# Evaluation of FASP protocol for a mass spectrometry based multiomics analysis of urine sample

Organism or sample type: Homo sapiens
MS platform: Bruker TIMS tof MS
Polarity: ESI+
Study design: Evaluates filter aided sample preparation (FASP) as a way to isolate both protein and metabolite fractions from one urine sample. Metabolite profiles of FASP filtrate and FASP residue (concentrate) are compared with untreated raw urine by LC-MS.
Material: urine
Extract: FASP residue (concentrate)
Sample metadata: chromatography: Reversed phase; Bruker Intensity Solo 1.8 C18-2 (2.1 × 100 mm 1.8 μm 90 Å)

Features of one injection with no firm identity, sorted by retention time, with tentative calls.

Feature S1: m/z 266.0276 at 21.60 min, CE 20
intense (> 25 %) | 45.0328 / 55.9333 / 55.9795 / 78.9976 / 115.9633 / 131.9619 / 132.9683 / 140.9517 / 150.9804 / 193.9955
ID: Reads as inorganic or metal-containing ion.

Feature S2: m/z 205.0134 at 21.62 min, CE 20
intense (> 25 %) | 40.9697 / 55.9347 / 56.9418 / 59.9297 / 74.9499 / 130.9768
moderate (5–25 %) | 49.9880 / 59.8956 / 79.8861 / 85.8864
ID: Reads as inorganic or metal-containing ion.

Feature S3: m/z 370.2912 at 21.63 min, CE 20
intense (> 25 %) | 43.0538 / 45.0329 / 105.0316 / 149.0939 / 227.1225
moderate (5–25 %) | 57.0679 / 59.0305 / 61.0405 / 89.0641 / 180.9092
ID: Ion formula probably C21H40NO4+. A better scan would help confirm this. Much of the strong signal is not assigned to this ion.

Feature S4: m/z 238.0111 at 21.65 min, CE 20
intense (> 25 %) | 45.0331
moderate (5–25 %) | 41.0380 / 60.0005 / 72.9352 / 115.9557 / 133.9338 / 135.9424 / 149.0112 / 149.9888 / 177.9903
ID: Neutral losses: C2H4O2 to 177.9903. Fragments with one fitting formula: 45.0331 C2H5O+, 41.0380 C3H5+.

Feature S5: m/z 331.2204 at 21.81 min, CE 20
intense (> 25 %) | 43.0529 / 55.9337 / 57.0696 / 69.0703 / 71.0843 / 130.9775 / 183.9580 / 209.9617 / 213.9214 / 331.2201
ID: Fragments with one fitting formula: 57.0696 C4H9+.

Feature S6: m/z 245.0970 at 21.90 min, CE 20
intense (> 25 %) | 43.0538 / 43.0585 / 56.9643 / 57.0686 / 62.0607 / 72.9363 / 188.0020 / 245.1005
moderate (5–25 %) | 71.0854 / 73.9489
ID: Fragments with one fitting formula: 71.0854 C5H11+, 43.0538 C3H7+.

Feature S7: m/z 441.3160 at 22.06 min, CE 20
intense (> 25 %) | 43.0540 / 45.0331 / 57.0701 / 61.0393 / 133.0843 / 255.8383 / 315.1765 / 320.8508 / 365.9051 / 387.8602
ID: Fragments with one fitting formula: 45.0331 C2H5O+, 43.0540 C3H7+.

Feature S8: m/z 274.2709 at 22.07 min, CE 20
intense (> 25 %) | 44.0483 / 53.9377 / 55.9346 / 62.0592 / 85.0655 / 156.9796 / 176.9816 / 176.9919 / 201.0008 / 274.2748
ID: Fragments with one fitting formula: 62.0592 C2H8NO+.

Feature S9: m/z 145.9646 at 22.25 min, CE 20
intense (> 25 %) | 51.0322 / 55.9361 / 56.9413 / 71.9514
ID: Reads as inorganic or metal-containing ion.

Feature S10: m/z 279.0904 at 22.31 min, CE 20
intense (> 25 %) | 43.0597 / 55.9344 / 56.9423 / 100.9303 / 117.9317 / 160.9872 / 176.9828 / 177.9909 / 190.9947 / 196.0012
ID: Unassigned.

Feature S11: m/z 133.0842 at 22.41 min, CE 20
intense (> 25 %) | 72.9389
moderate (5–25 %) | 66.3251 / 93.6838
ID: Ion formula probably C6H13O3+. A better scan would help confirm this. Much of the strong signal is not assigned to this ion.

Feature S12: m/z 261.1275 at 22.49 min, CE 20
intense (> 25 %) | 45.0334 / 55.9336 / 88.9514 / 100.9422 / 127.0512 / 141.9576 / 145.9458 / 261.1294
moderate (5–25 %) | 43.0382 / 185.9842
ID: Ion formula probably C10H22NaO6+. Another ion of the same compound would help confirm this.

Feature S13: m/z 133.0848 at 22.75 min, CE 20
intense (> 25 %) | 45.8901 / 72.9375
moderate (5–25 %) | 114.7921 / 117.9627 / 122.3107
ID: Ion formula C6H13O3+; adduct and structure open. A better scan would help confirm this. Much of the strong signal is not assigned to this ion.

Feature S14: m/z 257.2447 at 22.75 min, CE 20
intense (> 25 %) | 45.0332 [C2H5O+] / 57.0690 [C4H9+] / 89.0594 / 178.9420 / 196.0911
moderate (5–25 %) | 123.8539 / 250.9149
ID: Ion formula probably C16H33O2+.
Chance of each structure: 25% Dodecyl isobutyrate, CCCCCCCCCCCCOC(=O)C(C)C as [M+H]+ | 5% 2-(2-dodecoxyethoxy)ethanol, CCCCCCCCCCCCOCCOCCO as [M+H-H2O]+ | 3% Dodecyl butyrate, CCCCCCCCCCCCOC(=O)CCC as [M+H]+ | 67% something else

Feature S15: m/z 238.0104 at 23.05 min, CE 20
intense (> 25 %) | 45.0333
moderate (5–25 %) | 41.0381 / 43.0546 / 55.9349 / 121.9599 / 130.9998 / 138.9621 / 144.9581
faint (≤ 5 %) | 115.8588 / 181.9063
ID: Formula candidates: C5H8N3O6S+, score 0.09. Fragments with one fitting formula: 45.0333 C2H5O+, 41.0381 C3H5+.
